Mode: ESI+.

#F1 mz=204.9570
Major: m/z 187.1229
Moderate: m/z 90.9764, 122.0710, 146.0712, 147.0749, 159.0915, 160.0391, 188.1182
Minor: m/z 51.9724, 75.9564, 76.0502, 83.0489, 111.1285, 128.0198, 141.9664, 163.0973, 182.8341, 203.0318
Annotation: Unknown. Retention 45 s.

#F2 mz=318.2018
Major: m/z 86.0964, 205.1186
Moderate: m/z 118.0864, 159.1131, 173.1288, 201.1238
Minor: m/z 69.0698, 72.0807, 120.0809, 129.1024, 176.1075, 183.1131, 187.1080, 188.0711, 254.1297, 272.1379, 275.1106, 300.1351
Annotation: By mass alone: 173.1288 C8H17N2O2+, 159.1131 C7H15N2O2+, 118.0864 C5H12NO2+, 86.0964 C5H12N+. Ranked ion formulas (unconfirmed): C14H28N3O5+ 0.32. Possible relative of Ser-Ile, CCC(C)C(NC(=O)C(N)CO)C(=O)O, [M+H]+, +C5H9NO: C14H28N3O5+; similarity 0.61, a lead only. Retention 210 s.

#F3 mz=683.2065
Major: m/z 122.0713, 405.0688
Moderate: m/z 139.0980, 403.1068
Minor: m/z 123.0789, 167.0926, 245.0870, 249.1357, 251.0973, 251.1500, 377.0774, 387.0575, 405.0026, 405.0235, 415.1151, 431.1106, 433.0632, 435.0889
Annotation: By mass alone: 167.0926 C7H11N4O+, 139.0980 C6H11N4+, 122.0713 C6H8N3+. Retention 211 s.

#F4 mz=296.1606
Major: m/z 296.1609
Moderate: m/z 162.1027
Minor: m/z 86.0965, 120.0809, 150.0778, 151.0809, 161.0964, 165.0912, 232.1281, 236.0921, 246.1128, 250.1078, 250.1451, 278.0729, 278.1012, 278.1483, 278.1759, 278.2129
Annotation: Ranked ion formulas (unconfirmed): C14H22N3O4+ 0.72. Top candidate: [M+H]+ of C14H21N3O4. Assuming C14H22N3O4+: peaks explained: 250.1078 C13H16NO4+, 236.0921 C12H14NO4+, 165.0912 C10H13O2+, 162.1027 C9H12N3+, 161.0964 C11H13O+, 120.0809 C8H10N+, 86.0965 C5H12N+. Retention 220 s.

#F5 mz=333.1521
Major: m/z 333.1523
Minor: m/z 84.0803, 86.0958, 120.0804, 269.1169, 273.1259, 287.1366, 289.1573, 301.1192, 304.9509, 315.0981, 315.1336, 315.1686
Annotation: By mass alone: 120.0804 C8H10N+, 84.0803 C5H10N+. Retention 317 s.

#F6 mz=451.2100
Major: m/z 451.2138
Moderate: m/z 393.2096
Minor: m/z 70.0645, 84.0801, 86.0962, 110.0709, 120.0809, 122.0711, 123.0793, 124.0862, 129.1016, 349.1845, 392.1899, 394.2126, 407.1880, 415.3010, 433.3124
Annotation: By mass alone: 122.0711 C6H8N3+, 120.0809 C8H10N+, 86.0962 C5H12N+. Retention 343 s.

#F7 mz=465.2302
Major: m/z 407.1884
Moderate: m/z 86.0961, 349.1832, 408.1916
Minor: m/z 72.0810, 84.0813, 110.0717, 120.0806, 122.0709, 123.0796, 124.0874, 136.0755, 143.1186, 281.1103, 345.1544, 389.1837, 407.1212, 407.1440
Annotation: By mass alone: 122.0709 C6H8N3+, 86.0961 C5H12N+. Retention 356 s.

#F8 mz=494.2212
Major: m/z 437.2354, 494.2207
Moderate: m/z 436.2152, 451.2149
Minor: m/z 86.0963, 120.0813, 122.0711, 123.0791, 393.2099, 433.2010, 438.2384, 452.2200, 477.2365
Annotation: Neutral losses: HNCO to 451.2149. By mass alone: 122.0711 C6H8N3+, 120.0813 C8H10N+, 86.0963 C5H12N+. Retention 371 s.

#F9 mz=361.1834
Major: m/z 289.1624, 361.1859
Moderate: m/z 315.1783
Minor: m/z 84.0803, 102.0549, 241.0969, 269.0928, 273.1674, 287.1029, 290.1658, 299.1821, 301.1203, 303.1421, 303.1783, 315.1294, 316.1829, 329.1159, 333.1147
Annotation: Neutral losses: CH2O2 to 315.1783. Ranked ion formulas (unconfirmed): C21H29O3S+ 0.40; C15H30NaO8+ 0.13. Retention 404 s.

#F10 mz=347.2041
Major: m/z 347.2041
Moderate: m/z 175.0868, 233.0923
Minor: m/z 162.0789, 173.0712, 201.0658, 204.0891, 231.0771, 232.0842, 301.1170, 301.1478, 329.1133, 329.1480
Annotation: Tentative composition C15H32NaO7+. This ion alone may not settle the call. Retention 408 s.

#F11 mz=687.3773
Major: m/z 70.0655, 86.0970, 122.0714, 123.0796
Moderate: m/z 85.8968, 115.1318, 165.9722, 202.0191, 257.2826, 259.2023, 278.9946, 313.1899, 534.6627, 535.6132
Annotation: By mass alone: 122.0714 C6H8N3+, 86.0970 C5H12N+, 70.0655 C4H8N+. Retention 423 s.

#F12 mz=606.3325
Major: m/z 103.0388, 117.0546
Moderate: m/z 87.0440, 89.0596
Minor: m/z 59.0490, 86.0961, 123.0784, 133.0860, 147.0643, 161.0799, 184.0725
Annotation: Likely COC(=O)COCCOCCOCCOCCOCCOCCOCCOCCOCCOCCOCC(=O)O (C25H48O15, [M+NH4]+). Likely class: Carboxylic acids and derivatives. Confidence 0.71. Retention 449 s.
Peak formulas, by exact mass: 161.0799 = C7H13O4+ from *CCOCCOCC(=O)OC | 147.0643 = C6H11O4+ | 133.0860 = C6H13O3+ | 117.0546 = C5H9O3+ from *CCOCC(=O)OC | 103.0388 = C4H7O3+ | 89.0596 = C4H9O2+ | 87.0440 = C4H7O2+ | 59.0490 = C3H7O+
Candidates for C25H48O15 [M+NH4]+, with the chance of each: 71% COC(=O)COCCOCCOCCOCCOCCOCCOCCOCCOCCOCCOCC(=O)O | 29% something else

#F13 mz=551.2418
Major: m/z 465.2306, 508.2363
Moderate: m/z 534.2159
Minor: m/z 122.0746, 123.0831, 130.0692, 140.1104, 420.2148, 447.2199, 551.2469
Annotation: Neutral losses: NH3 to 534.2159, HNCO to 508.2363. Ranked ion formulas (unconfirmed): C27H39N2O8S+ 0.62; C30H36ClN4O4+ 0.27. Top candidate: [M+NH4]+ of C27H35NO8S. Assuming C27H39N2O8S+: fragments: 534.2159 C27H36NO8S+, 508.2363 C26H38NO7S+, 465.2306 C25H37O6S+, 447.2199 C25H35O5S+. Retention 455 s.

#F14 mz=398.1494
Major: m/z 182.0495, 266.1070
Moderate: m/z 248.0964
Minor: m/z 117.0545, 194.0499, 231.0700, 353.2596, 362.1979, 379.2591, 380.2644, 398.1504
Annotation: Likely 2-Methylthioribosyl-trans-zeatin, CSc1nc(NCC=C(C)CO)c2ncn(C3OC(CO)C(O)C3O)c2n1 (C16H23N5O5S, [M+H]+). Confidence 0.71. Retention 463 s.
Peak formulas, by exact mass: 398.1504 = C16H24N5O5S+ (precursor) | 266.1070 = C11H16N5OS+ from *n1cnc2c(NCC=C(C)CO)nc(SC)nc21 | 248.0964 = C11H14N5S+ | 182.0495 = C6H8N5S+
Candidates for C16H23N5O5S [M+H]+, with the chance of each: 71% 2-Methylthioribosyl-trans-zeatin, CSc1nc(NCC=C(C)CO)c2ncn(C3OC(CO)C(O)C3O)c2n1 | 29% something else

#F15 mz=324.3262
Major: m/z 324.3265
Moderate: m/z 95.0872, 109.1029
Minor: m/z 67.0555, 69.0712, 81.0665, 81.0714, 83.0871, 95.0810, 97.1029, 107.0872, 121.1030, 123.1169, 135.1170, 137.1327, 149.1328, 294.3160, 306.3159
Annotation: The ion is C21H42NO+. This ion alone may not settle the call. Retention 572 s.

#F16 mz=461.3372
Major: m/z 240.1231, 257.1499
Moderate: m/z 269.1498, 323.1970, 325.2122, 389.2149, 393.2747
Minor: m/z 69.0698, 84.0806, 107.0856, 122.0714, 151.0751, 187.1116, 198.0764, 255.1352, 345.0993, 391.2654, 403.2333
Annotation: Neutral losses: C5H8 to 393.2747. Ranked ion formulas (unconfirmed): C27H45N2O4+ 0.67. Top candidate: [M+H]+ of C27H44N2O4. Assuming C27H45N2O4+: assigned ions: 393.2747 C22H37N2O4+, 325.2122 C17H29N2O4+, 323.1970 C17H27N2O4+, 269.1498 C13H21N2O4+, 257.1499 C12H21N2O4+, 240.1231 C12H18NO4+, 198.0764 C9H12NO4+, 84.0806 C5H10N+, 69.0698 C5H9+. Retention 641 s.

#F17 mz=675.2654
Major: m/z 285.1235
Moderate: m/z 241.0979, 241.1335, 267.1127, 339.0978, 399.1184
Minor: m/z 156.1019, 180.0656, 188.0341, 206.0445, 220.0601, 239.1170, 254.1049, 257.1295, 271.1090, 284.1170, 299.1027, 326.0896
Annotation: Ion C35H39N4O10+, likely [M+H]+ of C35H38N4O10; structure open. Likely class: Tetrapyrroles and derivatives. Confidence 0.83. Retention 668 s.
Peak formulas, by exact mass: 399.1184 = C20H19N2O7+ | 339.0978 = C18H15N2O5+ | 285.1235 = C16H17N2O3+ | 267.1127 = C16H15N2O2+ | 241.1335 = C15H17N2O+ | 241.0979 = C14H13N2O2+ | 220.0601 = C11H10NO4+ | 206.0445 = C10H8NO4+ | 156.1019 = C8H14NO2+

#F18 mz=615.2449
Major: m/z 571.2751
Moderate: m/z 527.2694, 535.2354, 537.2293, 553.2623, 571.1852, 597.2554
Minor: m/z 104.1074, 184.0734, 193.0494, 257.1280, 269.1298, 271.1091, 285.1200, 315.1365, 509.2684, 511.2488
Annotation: The ion is C33H35N4O8+. A better scan would help confirm this. Some main peaks are unassigned, so the spectrum may be mixed. Retention 722 s.

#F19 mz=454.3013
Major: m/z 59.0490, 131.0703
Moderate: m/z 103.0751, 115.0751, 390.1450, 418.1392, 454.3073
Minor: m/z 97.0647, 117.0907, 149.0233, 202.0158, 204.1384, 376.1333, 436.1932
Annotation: Tentative composition C21H44NO9+. Confidence 0.64. Retention 723 s.
Peak formulas, by exact mass: 131.0703 = C6H11O3+ | 115.0751 = C6H11O2+ | 103.0751 = C5H11O2+ | 59.0490 = C3H7O+

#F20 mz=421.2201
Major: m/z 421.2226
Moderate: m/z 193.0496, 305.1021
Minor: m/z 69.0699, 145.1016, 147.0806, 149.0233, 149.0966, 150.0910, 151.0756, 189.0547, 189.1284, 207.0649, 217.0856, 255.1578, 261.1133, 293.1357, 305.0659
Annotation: By mass alone: 151.0756 C9H11O2+, 150.0910 C9H12NO+, 149.0966 C10H13O+, 145.1016 C11H13+, 69.0699 C5H9+. Retention 743 s.

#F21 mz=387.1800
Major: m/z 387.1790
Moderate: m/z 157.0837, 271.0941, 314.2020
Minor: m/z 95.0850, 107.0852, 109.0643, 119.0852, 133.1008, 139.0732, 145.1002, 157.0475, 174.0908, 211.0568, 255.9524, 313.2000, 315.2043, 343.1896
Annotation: Neutral losses: CO2 to 343.1896. By mass alone: 133.1008 C10H13+, 119.0852 C9H11+, 109.0643 C7H9O+, 107.0852 C8H11+, 95.0850 C7H11+. Retention 886 s.

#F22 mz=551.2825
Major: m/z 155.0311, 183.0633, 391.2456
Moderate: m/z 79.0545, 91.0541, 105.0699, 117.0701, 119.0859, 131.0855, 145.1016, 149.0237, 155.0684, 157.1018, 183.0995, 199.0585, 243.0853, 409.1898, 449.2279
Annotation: Ion C27H44NaO10+, likely [M+Na]+ of C27H44O10; structure open. This ion alone may not settle the call. Confidence 0.81. Retention 927 s.
Peak formulas, by exact mass: 391.2456 = C21H36NaO5+ | 243.0853 = C11H15O6+ | 199.0585 = C7H12NaO5+ | 183.0995 = C8H16NaO3+ | 183.0633 = C7H12NaO4+ | 157.1018 = C12H13+ | 155.0684 = C6H12NaO3+ | 155.0311 = C5H8NaO4+ | 149.0237 = C8H5O3+ | 145.1016 = C11H13+ | 131.0855 = C10H11+ | 119.0859 = C9H11+ | 117.0701 = C9H9+ | 105.0699 = C8H9+ | 91.0541 = C7H7+ | 79.0545 = C6H7+

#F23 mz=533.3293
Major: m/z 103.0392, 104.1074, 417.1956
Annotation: Tentative composition C25H50NaO10+. This ion alone may not settle the call. Retention 928 s.

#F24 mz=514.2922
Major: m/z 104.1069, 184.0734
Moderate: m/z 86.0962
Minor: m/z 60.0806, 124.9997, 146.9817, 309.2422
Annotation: Probably LPC 18:5, C26H44NO7P, as [M+H]+. Confidence 0.74. Retention 951 s.
Peak formulas, by exact mass: 184.0734 = C5H15NO4P+ | 124.9997 = C2H6O4P+ | 104.1069 = C5H14NO+ | 86.0962 = C5H12N+

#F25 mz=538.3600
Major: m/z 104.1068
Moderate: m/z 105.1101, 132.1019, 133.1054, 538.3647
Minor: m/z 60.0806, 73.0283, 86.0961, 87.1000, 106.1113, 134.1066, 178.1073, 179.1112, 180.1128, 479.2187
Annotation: By mass alone: 132.1019 C6H14NO2+, 104.1068 C5H14NO+. Retention 966 s.

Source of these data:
Source given for the study: environmental samples
Instrument: Q Exactive
Study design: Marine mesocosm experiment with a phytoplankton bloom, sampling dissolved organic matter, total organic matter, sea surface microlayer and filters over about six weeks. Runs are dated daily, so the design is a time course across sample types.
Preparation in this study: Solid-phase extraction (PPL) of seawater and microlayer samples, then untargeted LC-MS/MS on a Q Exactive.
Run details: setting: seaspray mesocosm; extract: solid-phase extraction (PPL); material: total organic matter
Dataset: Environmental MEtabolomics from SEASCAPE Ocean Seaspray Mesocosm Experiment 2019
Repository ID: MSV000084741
